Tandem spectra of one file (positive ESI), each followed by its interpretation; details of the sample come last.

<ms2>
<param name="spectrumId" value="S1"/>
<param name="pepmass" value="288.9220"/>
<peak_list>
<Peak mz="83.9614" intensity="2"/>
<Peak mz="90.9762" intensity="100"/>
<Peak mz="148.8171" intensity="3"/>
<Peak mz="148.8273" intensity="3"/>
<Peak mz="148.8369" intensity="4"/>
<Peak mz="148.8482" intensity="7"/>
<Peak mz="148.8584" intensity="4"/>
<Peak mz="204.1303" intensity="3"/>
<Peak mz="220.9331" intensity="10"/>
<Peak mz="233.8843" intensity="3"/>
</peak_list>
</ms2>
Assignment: Reads as inorganic or metal-containing ion. RT 7.6 min. Collision energy 27.

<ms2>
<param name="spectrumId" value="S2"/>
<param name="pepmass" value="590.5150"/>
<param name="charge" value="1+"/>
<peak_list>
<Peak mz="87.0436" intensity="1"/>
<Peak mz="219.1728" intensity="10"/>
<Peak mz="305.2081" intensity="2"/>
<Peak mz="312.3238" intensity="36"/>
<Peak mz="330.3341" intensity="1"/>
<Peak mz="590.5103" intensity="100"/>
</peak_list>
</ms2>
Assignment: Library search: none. Ranked ion formulas (unconfirmed): C37H68NO4+ 0.90. Under C37H68NO4+: peaks explained: 312.3238 C20H42NO+, 219.1728 C15H23O+. RT 7.6 min. Collision energy 27.

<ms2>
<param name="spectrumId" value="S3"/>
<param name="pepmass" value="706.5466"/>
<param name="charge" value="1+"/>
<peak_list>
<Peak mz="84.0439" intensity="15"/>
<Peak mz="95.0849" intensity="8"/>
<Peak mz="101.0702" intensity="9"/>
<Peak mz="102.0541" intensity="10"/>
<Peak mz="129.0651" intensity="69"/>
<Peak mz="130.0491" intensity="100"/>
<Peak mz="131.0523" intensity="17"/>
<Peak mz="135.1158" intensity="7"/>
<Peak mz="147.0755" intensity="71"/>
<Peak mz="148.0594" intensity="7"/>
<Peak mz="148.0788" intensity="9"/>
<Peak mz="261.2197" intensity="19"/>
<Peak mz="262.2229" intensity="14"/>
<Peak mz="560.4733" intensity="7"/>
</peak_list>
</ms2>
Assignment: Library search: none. No formula scored well. Low-mass fragments fit 148.0594 C5H10NO4+, 147.0755 C5H11N2O3+, 135.1158 C10H15+, 130.0491 C5H8NO3+, 129.0651 C5H9N2O2+, 102.0541 C4H8NO2+, 101.0702 C4H9N2O+, 95.0849 C7H11+, 84.0439 C4H6NO+. RT 7.6 min. Collision energy 27.

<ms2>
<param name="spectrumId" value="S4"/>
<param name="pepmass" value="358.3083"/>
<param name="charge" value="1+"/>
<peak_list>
<Peak mz="81.0693" intensity="24" ann="C6H9+"/>
<Peak mz="82.0727" intensity="15"/>
<Peak mz="95.0851" intensity="43" ann="C7H11+"/>
<Peak mz="107.0849" intensity="18" ann="C8H11+"/>
<Peak mz="109.1006" intensity="100" ann="C8H13+"/>
<Peak mz="110.1039" intensity="44"/>
<Peak mz="119.0846" intensity="16" ann="C9H11+"/>
<Peak mz="121.1003" intensity="21" ann="C9H13+"/>
<Peak mz="122.1035" intensity="15"/>
<Peak mz="127.1109" intensity="31" ann="C8H15O+"/>
<Peak mz="128.1141" intensity="15"/>
<Peak mz="135.1160" intensity="22" ann="C10H15+"/>
<Peak mz="150.1347" intensity="15"/>
<Peak mz="358.3097" intensity="29" ann="precursor"/>
</peak_list>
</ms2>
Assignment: Likely the lipid FA 22:2 amide (C22H41NO, [M+Na]+). This ion alone may not settle the call. The spectrum may be mixed. RT 7.6 min. Collision energy 27.

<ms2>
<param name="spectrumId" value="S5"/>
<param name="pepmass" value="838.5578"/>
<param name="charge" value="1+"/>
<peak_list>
<Peak mz="86.0960" intensity="7" ann="C5H12N+"/>
<Peak mz="146.9809" intensity="2"/>
<Peak mz="184.0723" intensity="8"/>
<Peak mz="655.4864" intensity="100"/>
<Peak mz="779.4779" intensity="28" ann="C41H73NaO10P+ (C3H9N lost)"/>
<Peak mz="838.5502" intensity="8" ann="precursor"/>
</peak_list>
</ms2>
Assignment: Likely the lipid PC 36:3;O2 (C44H82NO10P, [M+Na]+). This ion alone may not settle the call. RT 7.6 min. Collision energy 27.

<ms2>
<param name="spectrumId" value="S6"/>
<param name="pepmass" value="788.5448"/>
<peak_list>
<Peak mz="86.0961" intensity="3"/>
<Peak mz="184.0721" intensity="100" ann="C5H15NO4P+"/>
<Peak mz="788.5352" intensity="4" ann="precursor"/>
</peak_list>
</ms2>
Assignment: Likely the lipid PS 36:2 (C42H78NO10P, [M+H]+). RT 7.6 min. Collision energy 27.

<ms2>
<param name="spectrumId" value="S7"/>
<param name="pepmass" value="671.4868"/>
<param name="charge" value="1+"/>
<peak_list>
<Peak mz="81.0691" intensity="2" ann="C6H9+"/>
<Peak mz="95.0849" intensity="3" ann="C7H11+"/>
<Peak mz="109.1006" intensity="3" ann="C8H13+"/>
<Peak mz="123.1162" intensity="2" ann="C9H15+"/>
<Peak mz="137.1316" intensity="2" ann="C10H17+"/>
<Peak mz="278.2191" intensity="2"/>
<Peak mz="294.2487" intensity="3"/>
<Peak mz="319.2218" intensity="6" ann="C18H32NaO3+"/>
<Peak mz="319.2982" intensity="4" ann="C22H39O+"/>
<Peak mz="335.2172" intensity="4" ann="C18H32NaO4+"/>
<Peak mz="337.2325" intensity="2" ann="C18H34NaO4+"/>
<Peak mz="375.2478" intensity="5" ann="C21H36NaO4+"/>
<Peak mz="391.2437" intensity="2" ann="C21H36NaO5+"/>
<Peak mz="671.4813" intensity="100" ann="precursor"/>
</peak_list>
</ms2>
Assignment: Best ion formula, uncertain: C39H68NaO7+. RT 7.6 min. Collision energy 27.

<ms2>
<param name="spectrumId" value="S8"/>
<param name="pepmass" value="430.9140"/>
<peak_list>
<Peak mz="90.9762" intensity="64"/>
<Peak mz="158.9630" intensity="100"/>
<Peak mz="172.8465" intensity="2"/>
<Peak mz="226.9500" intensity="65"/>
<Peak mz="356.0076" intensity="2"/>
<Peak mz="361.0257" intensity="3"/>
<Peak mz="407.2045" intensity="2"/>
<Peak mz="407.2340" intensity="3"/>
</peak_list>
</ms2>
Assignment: Reads as salt cluster ion (C6H6O12Na7+). RT 7.6 min. Collision energy 27.

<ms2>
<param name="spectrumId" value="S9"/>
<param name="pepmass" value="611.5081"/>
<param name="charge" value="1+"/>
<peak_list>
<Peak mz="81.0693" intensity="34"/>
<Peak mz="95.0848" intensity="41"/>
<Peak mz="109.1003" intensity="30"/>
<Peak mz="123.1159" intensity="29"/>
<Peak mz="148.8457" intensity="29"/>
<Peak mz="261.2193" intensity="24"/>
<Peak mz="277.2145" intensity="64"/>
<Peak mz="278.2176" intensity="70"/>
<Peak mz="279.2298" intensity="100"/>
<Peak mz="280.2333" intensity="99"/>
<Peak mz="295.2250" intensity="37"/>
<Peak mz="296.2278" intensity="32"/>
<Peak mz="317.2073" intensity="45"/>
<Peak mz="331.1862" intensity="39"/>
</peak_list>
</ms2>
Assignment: C36H68NO6+; most likely C36H64O6 as [M+NH4]+. No structure assigned. What was isolated is the M+1 isotope of that ion. RT 7.6 min. Collision energy 27.

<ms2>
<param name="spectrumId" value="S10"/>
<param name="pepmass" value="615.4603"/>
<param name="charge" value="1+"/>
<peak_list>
<Peak mz="89.0592" intensity="2"/>
<Peak mz="133.0853" intensity="3"/>
<Peak mz="177.1109" intensity="1"/>
<Peak mz="317.2066" intensity="4" ann="C18H30NaO3+"/>
<Peak mz="319.2222" intensity="6" ann="C18H32NaO3+"/>
<Peak mz="321.2380" intensity="3" ann="C18H34NaO3+"/>
<Peak mz="335.2169" intensity="8" ann="C18H32NaO4+"/>
<Peak mz="336.2204" intensity="1"/>
<Peak mz="337.2330" intensity="12" ann="C18H34NaO4+"/>
<Peak mz="597.4467" intensity="2" ann="C36H62NaO5+ (H2O lost)"/>
<Peak mz="615.4559" intensity="100" ann="precursor"/>
</peak_list>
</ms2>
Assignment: Best ion formula, uncertain: C36H64NaO6+. RT 7.6 min. Collision energy 27.

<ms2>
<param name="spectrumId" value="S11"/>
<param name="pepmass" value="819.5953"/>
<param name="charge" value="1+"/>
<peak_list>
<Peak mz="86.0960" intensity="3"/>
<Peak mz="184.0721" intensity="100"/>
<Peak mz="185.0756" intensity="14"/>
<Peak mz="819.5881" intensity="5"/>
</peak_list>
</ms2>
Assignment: Likely the lipid PC 36:2;O2 (C44H84NO10P, [M+H]+). What was isolated is the M+1 isotope of that ion. RT 7.6 min. Collision energy 27.

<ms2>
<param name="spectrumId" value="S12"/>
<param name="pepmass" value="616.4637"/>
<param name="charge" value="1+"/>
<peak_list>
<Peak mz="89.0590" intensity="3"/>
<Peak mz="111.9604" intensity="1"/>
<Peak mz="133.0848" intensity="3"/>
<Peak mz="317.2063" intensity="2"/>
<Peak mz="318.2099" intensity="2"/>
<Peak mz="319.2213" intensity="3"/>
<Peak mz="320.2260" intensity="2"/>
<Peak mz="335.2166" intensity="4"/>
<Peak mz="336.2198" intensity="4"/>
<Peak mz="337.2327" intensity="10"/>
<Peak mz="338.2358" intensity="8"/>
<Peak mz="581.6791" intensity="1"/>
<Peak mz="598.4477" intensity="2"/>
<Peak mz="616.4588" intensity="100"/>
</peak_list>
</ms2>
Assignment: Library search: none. No formula scored well. Low-mass fragments fit 133.0848 C6H13O3+, 89.0590 C4H9O2+. RT 7.6 min. Collision energy 27.

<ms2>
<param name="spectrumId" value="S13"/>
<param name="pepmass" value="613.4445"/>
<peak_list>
<Peak mz="280.2336" intensity="2"/>
<Peak mz="317.2066" intensity="8" ann="C18H30NaO3+"/>
<Peak mz="319.2226" intensity="6" ann="C18H32NaO3+"/>
<Peak mz="333.2014" intensity="12" ann="C18H30NaO4+"/>
<Peak mz="335.2168" intensity="100" ann="C18H32NaO4+"/>
<Peak mz="595.4293" intensity="6" ann="C36H60NaO5+ (H2O lost)"/>
<Peak mz="613.4390" intensity="75" ann="precursor"/>
</peak_list>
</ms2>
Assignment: C36H62NaO6+; most likely C36H62O6 as [M+Na]+. No structure assigned. This ion alone may not settle the call. RT 7.6 min. Collision energy 27.

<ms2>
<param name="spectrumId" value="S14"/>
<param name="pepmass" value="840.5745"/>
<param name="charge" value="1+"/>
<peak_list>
<Peak mz="86.0959" intensity="6" ann="C5H12N+"/>
<Peak mz="184.0719" intensity="4"/>
<Peak mz="657.5017" intensity="100"/>
<Peak mz="781.4931" intensity="17" ann="C41H75NaO10P+ (C3H9N lost)"/>
<Peak mz="840.5667" intensity="4" ann="precursor"/>
</peak_list>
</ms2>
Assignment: Likely the lipid PC 36:2;O2 (C44H84NO10P, [M+Na]+). This ion alone may not settle the call. RT 7.6 min. Collision energy 27.

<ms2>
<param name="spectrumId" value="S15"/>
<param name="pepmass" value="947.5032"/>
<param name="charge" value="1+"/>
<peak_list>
<Peak mz="81.0693" intensity="2"/>
<Peak mz="95.0849" intensity="2"/>
<Peak mz="133.1002" intensity="2"/>
<Peak mz="176.9915" intensity="3"/>
<Peak mz="232.9066" intensity="3"/>
<Peak mz="256.9568" intensity="11" ann="C3H8NaO8P2+"/>
<Peak mz="274.9672" intensity="100" ann="C3H10NaO9P2+"/>
<Peak mz="337.2713" intensity="97" ann="C21H37O3+"/>
<Peak mz="349.0039" intensity="2"/>
<Peak mz="368.8785" intensity="2"/>
<Peak mz="593.2213" intensity="3"/>
<Peak mz="611.2311" intensity="26" ann="C24H46NaO12P2+"/>
<Peak mz="622.6264" intensity="2"/>
</peak_list>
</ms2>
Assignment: Tentatively CCCCCC=CCC=CCCCCCCCC(=O)OCC(O)COP(=O)(O)OCC(O)COP(=O)(O)OCC(O)COC(=O)CCCCCCCC=CCC=CCCCCC or a related isomer (C45H82O15P2, [M+Na]+). RT 7.7 min. Collision energy 27.
Chance of each structure for C45H82O15P2 [M+Na]+: 0.65 CCCCCC=CCC=CCCCCCCCC(=O)OCC(O)COP(=O)(O)OCC(O)COP(=O)(O)OCC(O)COC(=O)CCCCCCCC=CCC=CCCCCC | 0.35 other

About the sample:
Species: Helicoverpa armigera
Mass spectrometer: Thermo Fusion Tribrid Orbitrap
Medium: artificial diet
Treatment: artificial diet with rCanPI-7 protease inhibitor
Material: whole larvae
Time: early response (0.5-6 h)
Method: positive mode
Run details: sample source: Early
Dataset: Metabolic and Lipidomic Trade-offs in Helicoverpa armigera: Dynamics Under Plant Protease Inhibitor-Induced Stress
